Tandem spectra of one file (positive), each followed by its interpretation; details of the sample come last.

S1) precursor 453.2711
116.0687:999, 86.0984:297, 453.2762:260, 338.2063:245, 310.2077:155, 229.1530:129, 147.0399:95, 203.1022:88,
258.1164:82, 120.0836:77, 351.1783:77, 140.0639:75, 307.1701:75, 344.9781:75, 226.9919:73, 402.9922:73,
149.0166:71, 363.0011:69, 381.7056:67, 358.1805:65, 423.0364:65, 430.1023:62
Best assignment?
Ion formula probably C22H37N4O6+. Confidence 0.69. Retention 3.2 min.

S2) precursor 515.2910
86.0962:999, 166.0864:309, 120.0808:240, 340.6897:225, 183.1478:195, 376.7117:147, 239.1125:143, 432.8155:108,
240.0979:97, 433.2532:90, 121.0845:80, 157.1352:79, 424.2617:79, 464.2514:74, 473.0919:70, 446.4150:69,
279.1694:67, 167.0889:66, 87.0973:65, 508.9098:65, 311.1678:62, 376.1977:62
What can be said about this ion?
Small ions: 120.0808 C8H10N+, 86.0962 C5H12N+. Retention 3.3 min.

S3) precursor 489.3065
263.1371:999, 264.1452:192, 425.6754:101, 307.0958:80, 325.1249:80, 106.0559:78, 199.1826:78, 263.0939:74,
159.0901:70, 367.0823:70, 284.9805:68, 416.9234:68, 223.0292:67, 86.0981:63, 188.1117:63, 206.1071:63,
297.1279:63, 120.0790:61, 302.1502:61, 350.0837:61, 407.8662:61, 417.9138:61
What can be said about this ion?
The ion is C26H41N4O5+. A better scan would help confirm this. Retention 3.3 min.

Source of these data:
Organism or sample type: Homo sapiens
Mass spectrometer: impact
Material: feces
Clinical group: healthy
Time: day 0
Method: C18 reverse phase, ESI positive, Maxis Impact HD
Extract: ethanol-water (9:1)
Title: Malawi Legume Study
